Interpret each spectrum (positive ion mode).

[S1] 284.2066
{moz:266.104 | I:4; moz:257.928 | I:2; moz:251.062 | I:2; moz:239.149 | I:48 | assignment:C10H23O6+ (C2H7N lost); moz:220.096 | I:2; moz:195.122 | I:9 | assignment:C8H19O5+ (C4H11NO lost); moz:177.112 | I:12; moz:151.096 | I:13 | assignment:C6H15O4+; moz:143.923 | I:2; moz:133.086 | I:99 | assignment:C6H13O3+; moz:113.009 | I:2; moz:107.070 | I:7 | assignment:C4H11O3+; moz:105.017 | I:2; moz:89.059 | I:100 | assignment:C4H9O2+}
Interpretation: [M+NH4]+ of C12H26O6; best candidate, uncertain: 3,6,9,12,15-Pentaoxaheptadecan-1-ol, CCOCCOCCOCCOCCOCCO. Estimated probability 0.54. RT = 2.5 min.
Structure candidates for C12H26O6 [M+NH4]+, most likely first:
3,6,9,12,15-Pentaoxaheptadecan-1-ol, CCOCCOCCOCCOCCOCCO (0.54)
none of these (0.46)

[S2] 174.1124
{moz:174.113 | I:100 | assignment:precursor; moz:146.096 | I:5; moz:146.060 | I:18; moz:132.975 | I:4; moz:132.065 | I:100 | assignment:C5H10NO3+ (C3H6 lost); moz:117.054 | I:73 | assignment:C5H9O3+ (C3H7N lost); moz:114.091 | I:13 | assignment:C6H12NO+ (C2H4O2 lost); moz:105.084 | I:4; moz:87.044 | I:6 | assignment:C4H7O2+ (C4H9NO lost); moz:85.028 | I:8 | assignment:C4H5O2+ (C4H11NO lost); moz:73.898 | I:4; moz:72.080 | I:14 | assignment:C4H10N+; moz:72.044 | I:20 | assignment:C3H6NO+; moz:70.065 | I:8 | assignment:C4H8N+}
Interpretation: Ion C8H16NO3+, likely [M+H]+ of C8H15NO3; structure open. Estimated probability 0.72. RT = 2.3 min.
Structure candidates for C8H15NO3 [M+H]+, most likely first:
methyl 2-propan-2-yl-1,2-oxazolidine-5-carboxylate, COC(=O)C1CCN(C(C)C)O1 (0.17)
none of these (0.83)

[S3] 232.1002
{moz:232.100 | I:93 | assignment:precursor; moz:100.075 | I:100 | assignment:C5H10NO+; moz:72.044 | I:13 | assignment:C3H6NO+}
Interpretation: Ion C10H18NO3S+, likely [M+H]+ of C10H17NO3S; structure open. Estimated probability 0.84. RT = 2.1 min

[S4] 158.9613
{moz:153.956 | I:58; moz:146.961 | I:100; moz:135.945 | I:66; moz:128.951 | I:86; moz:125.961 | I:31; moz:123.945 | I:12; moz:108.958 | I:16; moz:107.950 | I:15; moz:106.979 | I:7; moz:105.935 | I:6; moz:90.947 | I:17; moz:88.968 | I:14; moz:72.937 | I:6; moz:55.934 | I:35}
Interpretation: Likely inorganic or metal-containing ion. Estimated probability 0.80. RT = 2.8 min

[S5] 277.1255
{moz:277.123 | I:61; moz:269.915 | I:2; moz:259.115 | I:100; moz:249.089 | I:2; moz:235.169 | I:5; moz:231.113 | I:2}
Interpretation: Neutral losses: H2O to 259.115. Candidate ion formulas, none certain: C16H21O2S+, score 0.46. RT = 2.0 min

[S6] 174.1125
{moz:174.112 | I:92 | assignment:precursor; moz:146.060 | I:13; moz:145.844 | I:3; moz:132.065 | I:100 | assignment:C5H10NO3+ (C3H6 lost); moz:129.069 | I:3; moz:117.054 | I:64 | assignment:C5H9O3+ (C3H7N lost); moz:114.091 | I:13 | assignment:C6H12NO+ (C2H4O2 lost); moz:99.044 | I:3; moz:98.015 | I:3; moz:87.044 | I:6 | assignment:C4H7O2+ (C4H9NO lost); moz:85.028 | I:3; moz:72.081 | I:9 | assignment:C4H10N+; moz:72.044 | I:16 | assignment:C3H6NO+; moz:54.988 | I:3}
Interpretation: Ion C8H16NO3+, likely [M+H]+ of C8H15NO3; structure open. Estimated probability 0.72. RT = 2.2 min.
Structure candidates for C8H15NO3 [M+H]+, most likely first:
methyl 2-propan-2-yl-1,2-oxazolidine-5-carboxylate, COC(=O)C1CCN(C(C)C)O1 (0.17)
none of these (0.83)

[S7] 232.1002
{moz:232.100 | I:93 | assignment:precursor; moz:100.075 | I:100 | assignment:C5H10NO+; moz:72.044 | I:11 | assignment:C3H6NO+}
Interpretation: Best ion formula, uncertain: C10H18NO3S+. Estimated probability 0.51. RT = 2.2 min

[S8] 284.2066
{moz:266.103 | I:4; moz:239.149 | I:44 | assignment:C10H23O6+ (C2H7N lost); moz:195.123 | I:10 | assignment:C8H19O5+ (C4H11NO lost); moz:177.112 | I:15; moz:166.151 | I:2; moz:151.097 | I:12 | assignment:C6H15O4+; moz:139.906 | I:2; moz:133.086 | I:100 | assignment:C6H13O3+; moz:114.965 | I:2; moz:107.069 | I:6 | assignment:C4H11O3+; moz:89.059 | I:92 | assignment:C4H9O2+; moz:82.103 | I:3}
Interpretation: [M+NH4]+ of C12H26O6; best candidate, uncertain: 3,6,9,12,15-Pentaoxaheptadecan-1-ol, CCOCCOCCOCCOCCOCCO. Estimated probability 0.54. RT = 2.1 min.
Structure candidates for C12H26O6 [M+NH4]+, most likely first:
3,6,9,12,15-Pentaoxaheptadecan-1-ol, CCOCCOCCOCCOCCOCCO (0.54)
none of these (0.46)

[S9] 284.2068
{moz:239.149 | I:41 | assignment:C10H23O6+ (C2H7N lost); moz:195.123 | I:7 | assignment:C8H19O5+ (C4H11NO lost); moz:177.112 | I:13; moz:151.097 | I:10 | assignment:C6H15O4+; moz:133.086 | I:92 | assignment:C6H13O3+; moz:107.070 | I:7 | assignment:C4H11O3+; moz:89.059 | I:100 | assignment:C4H9O2+}
Interpretation: [M+NH4]+ of C12H26O6; best candidate, uncertain: 3,6,9,12,15-Pentaoxaheptadecan-1-ol, CCOCCOCCOCCOCCOCCO. Likely class: Organooxygen compounds. Estimated probability 0.54. RT = 2.7 min.
Structure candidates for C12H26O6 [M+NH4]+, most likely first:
3,6,9,12,15-Pentaoxaheptadecan-1-ol, CCOCCOCCOCCOCCOCCO (0.54)
none of these (0.46)

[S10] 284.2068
{moz:239.149 | I:42 | assignment:C10H23O6+ (C2H7N lost); moz:195.123 | I:8 | assignment:C8H19O5+ (C4H11NO lost); moz:177.112 | I:11; moz:151.096 | I:11 | assignment:C6H15O4+; moz:133.086 | I:100 | assignment:C6H13O3+; moz:130.086 | I:3; moz:107.070 | I:9 | assignment:C4H11O3+; moz:89.059 | I:97 | assignment:C4H9O2+}
Interpretation: [M+NH4]+ of C12H26O6; best candidate, uncertain: 3,6,9,12,15-Pentaoxaheptadecan-1-ol, CCOCCOCCOCCOCCOCCO. Likely class: Organooxygen compounds. Estimated probability 0.54. RT = 2.7 min.
Structure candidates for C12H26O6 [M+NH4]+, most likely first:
3,6,9,12,15-Pentaoxaheptadecan-1-ol, CCOCCOCCOCCOCCOCCO (0.54)
none of these (0.46)

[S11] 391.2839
{moz:373.097 | I:5; moz:294.097 | I:4; moz:279.706 | I:4; moz:158.147 | I:5; moz:154.828 | I:4; moz:149.023 | I:100 | assignment:C8H5O3+; moz:132.088 | I:4; moz:130.127 | I:4; moz:118.961 | I:4; moz:69.942 | I:4; moz:60.960 | I:4; moz:60.078 | I:6; moz:52.014 | I:4}
Interpretation: [M+H]+ of C24H38O4; a weak lead is Diisooctyl phthalate, CC(C)CCCCCOC(=O)c1ccccc1C(=O)OCCCCCC(C)C or something close to it. Estimated probability 0.60. RT = 2.5 min.
Structure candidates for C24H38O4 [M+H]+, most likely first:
Dioctyl Phthalate, CCCCCCCCOC(=O)c1ccccc1C(=O)OCCCCCCCC (0.08)
Diisooctyl phthalate, CC(C)CCCCCOC(=O)c1ccccc1C(=O)OCCCCCC(C)C (0.07)
none of these (0.85)

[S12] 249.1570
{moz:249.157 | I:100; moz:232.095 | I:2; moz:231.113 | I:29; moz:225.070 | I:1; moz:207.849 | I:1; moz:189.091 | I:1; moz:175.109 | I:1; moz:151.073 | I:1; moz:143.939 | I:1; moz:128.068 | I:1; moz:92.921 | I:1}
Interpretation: Composition C12H22N2NaO2+; not identified further. Another ion of the same compound would help confirm this. RT = 2.7 min

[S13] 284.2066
{moz:266.102 | I:5; moz:248.092 | I:3; moz:239.149 | I:40 | assignment:C10H23O6+ (C2H7N lost); moz:195.122 | I:9 | assignment:C8H19O5+ (C4H11NO lost); moz:177.112 | I:12; moz:151.096 | I:12 | assignment:C6H15O4+; moz:150.809 | I:2; moz:133.086 | I:87 | assignment:C6H13O3+; moz:125.873 | I:2; moz:121.042 | I:2; moz:107.070 | I:9 | assignment:C4H11O3+; moz:89.059 | I:100 | assignment:C4H9O2+}
Interpretation: [M+NH4]+ of C12H26O6; best candidate, uncertain: 3,6,9,12,15-Pentaoxaheptadecan-1-ol, CCOCCOCCOCCOCCOCCO. Estimated probability 0.54. RT = 2.2 min.
Structure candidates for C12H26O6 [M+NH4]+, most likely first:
3,6,9,12,15-Pentaoxaheptadecan-1-ol, CCOCCOCCOCCOCCOCCO (0.54)
none of these (0.46)

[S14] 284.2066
{moz:239.149 | I:46 | assignment:C10H23O6+ (C2H7N lost); moz:195.122 | I:8 | assignment:C8H19O5+ (C4H11NO lost); moz:177.112 | I:15; moz:151.097 | I:11 | assignment:C6H15O4+; moz:133.086 | I:99 | assignment:C6H13O3+; moz:107.070 | I:7 | assignment:C4H11O3+; moz:89.059 | I:100 | assignment:C4H9O2+}
Interpretation: [M+NH4]+ of C12H26O6; best candidate, uncertain: 3,6,9,12,15-Pentaoxaheptadecan-1-ol, CCOCCOCCOCCOCCOCCO. Likely class: Organooxygen compounds. Estimated probability 0.54. RT = 2.5 min.
Structure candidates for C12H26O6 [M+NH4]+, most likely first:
3,6,9,12,15-Pentaoxaheptadecan-1-ol, CCOCCOCCOCCOCCOCCO (0.54)
none of these (0.46)

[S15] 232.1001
{moz:232.100 | I:100 | assignment:precursor; moz:182.173 | I:2; moz:122.103 | I:2; moz:100.075 | I:91 | assignment:C5H10NO+; moz:72.044 | I:14 | assignment:C3H6NO+}
Interpretation: Ion C10H18NO3S+, likely [M+H]+ of C10H17NO3S; structure open. Estimated probability 0.79. RT = 2.0 min

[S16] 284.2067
{moz:239.149 | I:44 | assignment:C10H23O6+ (C2H7N lost); moz:195.122 | I:8 | assignment:C8H19O5+ (C4H11NO lost); moz:177.112 | I:11; moz:151.096 | I:12 | assignment:C6H15O4+; moz:133.086 | I:97 | assignment:C6H13O3+; moz:107.070 | I:8 | assignment:C4H11O3+; moz:89.059 | I:100 | assignment:C4H9O2+; moz:87.044 | I:2}
Interpretation: [M+NH4]+ of C12H26O6; best candidate, uncertain: 3,6,9,12,15-Pentaoxaheptadecan-1-ol, CCOCCOCCOCCOCCOCCO. Likely class: Organooxygen compounds. Estimated probability 0.55. RT = 2.8 min.
Structure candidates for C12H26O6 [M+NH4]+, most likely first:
3,6,9,12,15-Pentaoxaheptadecan-1-ol, CCOCCOCCOCCOCCOCCO (0.55)
none of these (0.45)

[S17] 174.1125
{moz:174.113 | I:91 | assignment:precursor; moz:146.060 | I:11; moz:132.065 | I:100 | assignment:C5H10NO3+ (C3H6 lost); moz:120.865 | I:4; moz:117.054 | I:74 | assignment:C5H9O3+ (C3H7N lost); moz:114.091 | I:15 | assignment:C6H12NO+ (C2H4O2 lost); moz:89.023 | I:8 | assignment:C3H5O3+ (C5H11N lost); moz:87.998 | I:4; moz:87.044 | I:5 | assignment:C4H7O2+ (C4H9NO lost); moz:80.871 | I:4; moz:72.080 | I:8 | assignment:C4H10N+; moz:72.044 | I:18 | assignment:C3H6NO+; moz:62.083 | I:4}
Interpretation: Ion C8H16NO3+, likely [M+H]+ of C8H15NO3; structure open. Estimated probability 0.72. RT = 2.3 min.
Structure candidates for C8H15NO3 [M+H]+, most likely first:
methyl 2-propan-2-yl-1,2-oxazolidine-5-carboxylate, COC(=O)C1CCN(C(C)C)O1 (0.17)
none of these (0.83)

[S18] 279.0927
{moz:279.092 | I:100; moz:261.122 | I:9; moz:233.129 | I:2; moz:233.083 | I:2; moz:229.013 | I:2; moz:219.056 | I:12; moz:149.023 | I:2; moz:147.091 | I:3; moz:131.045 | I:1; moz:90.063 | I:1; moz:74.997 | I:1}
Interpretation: Best ion formula, uncertain: C18H16OP+. This scan alone may not settle the call. RT = 2.4 min

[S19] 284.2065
{moz:239.148 | I:45 | assignment:C10H23O6+ (C2H7N lost); moz:220.097 | I:2; moz:213.000 | I:4; moz:207.151 | I:3; moz:195.122 | I:10 | assignment:C8H19O5+ (C4H11NO lost); moz:177.112 | I:10; moz:151.096 | I:12 | assignment:C6H15O4+; moz:133.086 | I:95 | assignment:C6H13O3+; moz:107.070 | I:8 | assignment:C4H11O3+; moz:104.020 | I:3; moz:96.051 | I:2; moz:89.059 | I:100 | assignment:C4H9O2+; moz:87.881 | I:3; moz:76.892 | I:2}
Interpretation: [M+NH4]+ of C12H26O6; best candidate, uncertain: 3,6,9,12,15-Pentaoxaheptadecan-1-ol, CCOCCOCCOCCOCCOCCO. Likely class: Organooxygen compounds. Estimated probability 0.54. RT = 2.3 min.
Structure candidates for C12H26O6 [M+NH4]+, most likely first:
3,6,9,12,15-Pentaoxaheptadecan-1-ol, CCOCCOCCOCCOCCOCCO (0.54)
none of these (0.46)

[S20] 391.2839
{moz:373.137 | I:7; moz:330.183 | I:4; moz:263.809 | I:4; moz:192.040 | I:4; moz:188.013 | I:4; moz:149.197 | I:4; moz:149.186 | I:3; moz:149.023 | I:100 | assignment:C8H5O3+; moz:147.039 | I:4; moz:138.171 | I:3; moz:128.065 | I:3; moz:95.031 | I:4; moz:93.009 | I:3; moz:83.028 | I:3}
Interpretation: [M+H]+ of C24H38O4; a weak lead is Dioctyl Phthalate, CCCCCCCCOC(=O)c1ccccc1C(=O)OCCCCCCCC or something close to it. Likely class: Benzene and substituted derivatives. Estimated probability 0.60. RT = 2.4 min.
Structure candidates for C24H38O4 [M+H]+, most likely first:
Diisooctyl phthalate, CC(C)CCCCCOC(=O)c1ccccc1C(=O)OCCCCCC(C)C (0.07)
Dioctyl Phthalate, CCCCCCCCOC(=O)c1ccccc1C(=O)OCCCCCCCC (0.06)
Di-n-2-propylpentylphthalate, CCCC(CCC)COC(=O)c1ccccc1C(=O)OCC(CCC)CCC (0.04)
none of these (0.83)

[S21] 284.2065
{moz:266.100 | I:2; moz:239.149 | I:46 | assignment:C10H23O6+ (C2H7N lost); moz:203.851 | I:2; moz:195.123 | I:9 | assignment:C8H19O5+ (C4H11NO lost); moz:185.010 | I:2; moz:177.113 | I:9; moz:175.827 | I:2; moz:151.096 | I:13 | assignment:C6H15O4+; moz:133.086 | I:99 | assignment:C6H13O3+; moz:119.128 | I:2; moz:107.951 | I:2; moz:107.070 | I:7 | assignment:C4H11O3+; moz:89.059 | I:100 | assignment:C4H9O2+; moz:73.888 | I:2}
Interpretation: [M+NH4]+ of C12H26O6; best candidate, uncertain: 3,6,9,12,15-Pentaoxaheptadecan-1-ol, CCOCCOCCOCCOCCOCCO. Likely class: Organooxygen compounds. Estimated probability 0.54. RT = 2.0 min.
Structure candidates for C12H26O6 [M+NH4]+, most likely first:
3,6,9,12,15-Pentaoxaheptadecan-1-ol, CCOCCOCCOCCOCCOCCO (0.54)
none of these (0.46)

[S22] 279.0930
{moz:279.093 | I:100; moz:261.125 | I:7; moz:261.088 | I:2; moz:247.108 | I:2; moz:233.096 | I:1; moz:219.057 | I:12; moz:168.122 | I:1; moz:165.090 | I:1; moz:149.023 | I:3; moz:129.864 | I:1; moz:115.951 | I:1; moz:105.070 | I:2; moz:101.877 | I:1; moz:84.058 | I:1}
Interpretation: Best ion formula, uncertain: C18H16OP+. This scan alone may not settle the call. RT = 2.2 min

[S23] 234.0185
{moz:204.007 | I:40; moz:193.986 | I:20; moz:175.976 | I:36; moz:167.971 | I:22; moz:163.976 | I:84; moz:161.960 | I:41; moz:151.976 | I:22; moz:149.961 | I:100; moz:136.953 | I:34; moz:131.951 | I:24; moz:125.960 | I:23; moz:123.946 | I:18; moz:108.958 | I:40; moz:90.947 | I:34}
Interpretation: Likely inorganic or metal-containing ion. Estimated probability 0.80. RT = 2.4 min

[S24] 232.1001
{moz:232.100 | I:95 | assignment:precursor; moz:100.075 | I:100 | assignment:C5H10NO+; moz:72.044 | I:9 | assignment:C3H6NO+}
Interpretation: Ion C10H18NO3S+, likely [M+H]+ of C10H17NO3S; structure open. Estimated probability 0.84. RT = 2.1 min

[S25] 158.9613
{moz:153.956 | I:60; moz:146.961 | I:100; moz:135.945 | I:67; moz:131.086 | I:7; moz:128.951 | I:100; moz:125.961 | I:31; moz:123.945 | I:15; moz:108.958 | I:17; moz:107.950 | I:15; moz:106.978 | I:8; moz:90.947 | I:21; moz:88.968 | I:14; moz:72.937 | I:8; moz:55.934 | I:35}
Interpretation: Likely inorganic or metal-containing ion. Estimated probability 0.80. RT = 3.0 min

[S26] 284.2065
{moz:266.101 | I:4; moz:239.149 | I:43 | assignment:C10H23O6+ (C2H7N lost); moz:205.086 | I:2; moz:195.123 | I:10 | assignment:C8H19O5+ (C4H11NO lost); moz:184.955 | I:2; moz:177.112 | I:12; moz:171.214 | I:2; moz:151.096 | I:11 | assignment:C6H15O4+; moz:133.086 | I:91 | assignment:C6H13O3+; moz:127.961 | I:2; moz:113.958 | I:2; moz:107.070 | I:9 | assignment:C4H11O3+; moz:89.059 | I:100 | assignment:C4H9O2+; moz:70.085 | I:2}
Interpretation: [M+NH4]+ of C12H26O6; best candidate, uncertain: 3,6,9,12,15-Pentaoxaheptadecan-1-ol, CCOCCOCCOCCOCCOCCO. Likely class: Organooxygen compounds. Estimated probability 0.54. RT = 2.4 min.
Structure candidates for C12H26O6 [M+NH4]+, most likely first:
3,6,9,12,15-Pentaoxaheptadecan-1-ol, CCOCCOCCOCCOCCOCCO (0.54)
none of these (0.46)

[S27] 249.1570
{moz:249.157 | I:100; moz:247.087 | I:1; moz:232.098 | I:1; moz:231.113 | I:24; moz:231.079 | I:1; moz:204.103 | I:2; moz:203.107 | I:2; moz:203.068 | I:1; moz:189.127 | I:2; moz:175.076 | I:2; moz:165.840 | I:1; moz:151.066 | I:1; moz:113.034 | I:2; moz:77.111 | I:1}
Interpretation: Composition C12H22N2NaO2+; not identified further. Another ion of the same compound would help confirm this. RT = 2.6 min

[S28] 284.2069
{moz:267.240 | I:3; moz:266.178 | I:2; moz:266.100 | I:3; moz:239.149 | I:37 | assignment:C10H23O6+ (C2H7N lost); moz:220.135 | I:2; moz:195.123 | I:9 | assignment:C8H19O5+ (C4H11NO lost); moz:177.112 | I:14; moz:151.097 | I:12 | assignment:C6H15O4+; moz:137.845 | I:3; moz:133.086 | I:100 | assignment:C6H13O3+; moz:126.069 | I:2; moz:107.070 | I:8 | assignment:C4H11O3+; moz:89.060 | I:92 | assignment:C4H9O2+; moz:54.974 | I:3}
Interpretation: [M+NH4]+ of C12H26O6; best candidate, uncertain: 3,6,9,12,15-Pentaoxaheptadecan-1-ol, CCOCCOCCOCCOCCOCCO. Likely class: Organooxygen compounds. Estimated probability 0.54. RT = 2.2 min.
Structure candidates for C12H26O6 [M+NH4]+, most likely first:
3,6,9,12,15-Pentaoxaheptadecan-1-ol, CCOCCOCCOCCOCCOCCO (0.54)
none of these (0.46)

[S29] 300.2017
{moz:283.173 | I:14; moz:264.088 | I:8; moz:231.121 | I:5; moz:214.949 | I:5; moz:196.885 | I:6; moz:182.140 | I:5; moz:177.112 | I:10; moz:145.841 | I:6; moz:133.086 | I:74 | assignment:C6H13O3+; moz:89.059 | I:100 | assignment:C4H9O2+; moz:87.044 | I:5 | assignment:C4H7O2+; moz:63.896 | I:5; moz:62.005 | I:5; moz:57.008 | I:5}
Interpretation: Best ion formula, uncertain: C12H30NO7+. Another ion of the same compound would help confirm this. Estimated probability 0.70. RT = 3.3 min

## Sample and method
Source given for the study: environmental samples
Mass spectrometer: Q Exactive
Preparation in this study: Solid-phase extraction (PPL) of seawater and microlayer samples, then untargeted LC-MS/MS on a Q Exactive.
Extract: solid-phase extraction (PPL)
Setting: seaspray mesocosm
Material: sea surface microlayer
Title: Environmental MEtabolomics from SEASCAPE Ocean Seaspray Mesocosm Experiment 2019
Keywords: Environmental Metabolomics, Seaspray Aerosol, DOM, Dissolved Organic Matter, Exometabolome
